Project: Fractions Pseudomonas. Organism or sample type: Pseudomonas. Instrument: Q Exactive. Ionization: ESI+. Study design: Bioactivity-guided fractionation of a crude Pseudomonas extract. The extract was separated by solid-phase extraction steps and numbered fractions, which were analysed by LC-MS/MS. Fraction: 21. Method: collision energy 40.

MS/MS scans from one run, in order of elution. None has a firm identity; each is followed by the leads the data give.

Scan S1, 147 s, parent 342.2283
strong (>30%): 76.0395 [C2H6NO2+] 93.0698 [C7H9+] 95.0855 [C7H11+] 97.1012 [C7H13+] 107.0856 [C8H11+] 125.0961 [C8H13O+] 189.1120 [C9H17O4+]
medium (5-30%): 79.0544 [C6H7+] 81.0700 [C6H9+] 83.0856 [C6H11+] 91.0541 [C7H7+] 105.0699 [C8H9+] 109.1010 [C8H13+] 111.0803 [C7H11O+] 119.0854 [C9H11+] 121.1010 [C9H13+] 123.0804 [C8H11O+] 133.1007 [C10H13+] 135.0800 [C9H11O+] 135.1163 [C10H15+] 147.1166 [C11H15+] 171.1012 [C9H15O3+] 175.1477 [C13H19+] 182.1176 [C10H16NO2+] 193.1581 [C13H21O+] 203.1790 [C15H23+] 249.1848 [C16H25O2+] 267.1940 [C16H27O3+]
weak (<5%): 117.0695 153.0905 165.0909 [C10H13O2+] 171.1156 200.1275 213.1645 231.1740 268.1907
ID: A weak lead: FA 16:2;O2 amide of glycine, C18H31NO5, [M+H]+. Estimated probability 0.54.

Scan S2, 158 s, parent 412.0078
strong (>30%): 412.0068 [precursor]
medium (5-30%): 258.0010 292.9693 [C13H7Cl2N2S+]
weak (<5%): 94.9746 116.8686 118.1043 191.1791 253.0609 263.3251 300.9997 365.8076
ID: [M+H]+ of C20H11Cl2N3OS; best candidate, uncertain: Pyonitrin D, Oc1ccccc1-c1nc(-c2nc3c(Cl)cccc3c3c(Cl)c[nH]c23)cs1. Estimated probability 0.57.
Ranked candidates for C20H11Cl2N3OS [M+H]+: 0.57 Pyonitrin D, Oc1ccccc1-c1nc(-c2nc3c(Cl)cccc3c3c(Cl)c[nH]c23)cs1 | 0.43 not listed

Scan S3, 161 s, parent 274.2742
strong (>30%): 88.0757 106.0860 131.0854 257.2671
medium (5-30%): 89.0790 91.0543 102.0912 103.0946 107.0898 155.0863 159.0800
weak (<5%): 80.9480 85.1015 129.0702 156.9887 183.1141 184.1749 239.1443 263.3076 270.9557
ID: The ion is C16H36NO2+.

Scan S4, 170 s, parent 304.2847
strong (>30%): 122.0811 [C4H12NO3+] 304.2853 [precursor]
medium (5-30%): 85.1012 [C6H13+] 86.0601 [C4H8NO+] 88.0757 [C4H10NO+] 118.0863 [C5H12NO2+] 256.2627 [C16H34NO+]
weak (<5%): 104.0706 181.1011
ID: Ion C17H38NO3+, likely [M+H]+ of C17H37NO3; structure open. Estimated probability 0.87.
Ranked candidates for C17H37NO3 [M+H]+: 0.57 N,N-bis(2-hydroxyethyl)tridecan-1-amine oxide, CCCCCCCCCCCCC[N+]([O-])(CCO)CCO | 0.43 not listed

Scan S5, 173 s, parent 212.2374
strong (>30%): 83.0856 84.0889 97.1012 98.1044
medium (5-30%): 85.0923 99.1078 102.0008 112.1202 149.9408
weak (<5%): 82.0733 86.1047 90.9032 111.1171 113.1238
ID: The ion is C14H30N+. Possibly formed in the source. Much of the strong signal is not assigned to this ion.

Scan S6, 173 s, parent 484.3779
strong (>30%): 212.2371 [C14H30N+]
medium (5-30%): 83.0856 [C6H11+] 97.1011 [C7H13+]
weak (<5%): 111.1164 [C8H15+]
ID: Tentative composition C31H50NO3+. Estimated probability 0.57.

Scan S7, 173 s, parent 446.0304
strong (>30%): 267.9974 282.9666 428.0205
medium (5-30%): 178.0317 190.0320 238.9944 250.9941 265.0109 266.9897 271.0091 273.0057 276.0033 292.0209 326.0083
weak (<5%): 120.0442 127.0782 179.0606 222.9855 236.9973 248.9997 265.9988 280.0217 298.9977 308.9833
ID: Precursor loses H2O to 428.0205. Candidate ion formulas, none certain: C10H18NNaO15P+ (100% of fragment height); C18H17KNO8S+ (100% of fragment height). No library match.

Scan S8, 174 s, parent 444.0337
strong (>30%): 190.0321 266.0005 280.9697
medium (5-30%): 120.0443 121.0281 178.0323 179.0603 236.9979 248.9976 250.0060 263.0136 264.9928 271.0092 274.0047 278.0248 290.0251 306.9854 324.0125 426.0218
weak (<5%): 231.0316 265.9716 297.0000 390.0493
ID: Precursor loses H2O to 426.0218. Candidate ion formulas, none certain: C15H14N3O11S+ (98% of fragment height); C11H20NNaO12PS+ (98% of fragment height). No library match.

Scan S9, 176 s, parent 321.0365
strong (>30%): 86.9900 [C3H3OS+] 203.0271 [C10H7N2OS+] 261.0147 [C12H9N2OS2+] 321.0362 [precursor]
medium (5-30%): 119.0160 [C4H7O2S+] 141.9779 [C5H4NS2+]
weak (<5%): 98.0057 175.0323
ID: Tentatively COC(=O)C1CSC(c2csc(-c3ccccc3O)n2)=N1 or a related isomer (C14H12N2O3S2, [M+H]+). Estimated probability 0.52.
Ranked candidates for C14H12N2O3S2 [M+H]+: 0.32 COC(=O)C1CSC(c2csc(-c3ccccc3O)n2)=N1 | 0.05 COC(=O)C1CSC(C=Cc2nc3ccc(O)cc3s2)=N1 | 0.63 not listed

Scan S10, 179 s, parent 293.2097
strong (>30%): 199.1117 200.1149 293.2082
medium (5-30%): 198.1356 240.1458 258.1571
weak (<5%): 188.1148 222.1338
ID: The ion is C16H30NaO3+. Another ion of the same compound would help confirm this. Much of the strong signal is not assigned to this ion.

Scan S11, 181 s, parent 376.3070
strong (>30%): 95.0856 [C7H11+] 107.0854 [C8H11+] 121.1012 [C9H13+] 135.1167 [C10H15+]
medium (5-30%): 83.0856 [C6H11+] 89.0597 91.0541 [C7H7+] 93.0698 [C7H9+] 97.0647 [C6H9O+] 105.0700 [C8H9+] 109.1010 [C8H13+] 119.0855 [C9H11+] 125.0960 [C8H13O+] 149.1329 [C11H17+] 151.0958 [C6H15O4+] 153.1274 [C10H17O+]
weak (<5%): 79.0543 81.0698 [C6H9+] 97.1011 111.0802 120.0935 133.0858 133.1013 191.1793 274.8024
ID: Ion C20H42NO5+, likely [M+NH4]+ of C20H38O5; structure open. Estimated probability 0.89.

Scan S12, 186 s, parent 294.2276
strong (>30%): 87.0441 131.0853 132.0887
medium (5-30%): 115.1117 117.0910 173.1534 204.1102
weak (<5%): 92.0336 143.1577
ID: Fragments with one fitting formula: 117.0910 C6H13O2+, 115.1117 C7H15O+, 87.0441 C4H7O2+. No formula scored well. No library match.

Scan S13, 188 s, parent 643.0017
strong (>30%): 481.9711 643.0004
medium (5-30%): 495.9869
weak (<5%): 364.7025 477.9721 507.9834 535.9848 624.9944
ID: Reads as inorganic or metal-containing ion. Estimated probability 0.65.

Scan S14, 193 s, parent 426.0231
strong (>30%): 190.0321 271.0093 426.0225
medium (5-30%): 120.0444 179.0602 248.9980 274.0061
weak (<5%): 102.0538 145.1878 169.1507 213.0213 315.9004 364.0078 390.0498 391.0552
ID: Candidate ion formulas, none certain: C15H12N3O10S+ (77% of fragment height). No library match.

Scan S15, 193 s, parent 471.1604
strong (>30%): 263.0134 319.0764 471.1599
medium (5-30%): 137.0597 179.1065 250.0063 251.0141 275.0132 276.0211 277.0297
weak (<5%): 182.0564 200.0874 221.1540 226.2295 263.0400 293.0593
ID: Candidate ion formulas, none certain: C20H27N2O11+ (87% of fragment height). If C20H27N2O11+: peaks explained: 319.0764 C11H15N2O9+, 277.0297 C8H9N2O9+, 275.0132 C8H7N2O9+, 263.0400 C9H11O9+, 263.0134 C7H7N2O9+, 251.0141 C6H7N2O9+, 179.1065 C11H15O2+, 137.0597 C8H9O2+. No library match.
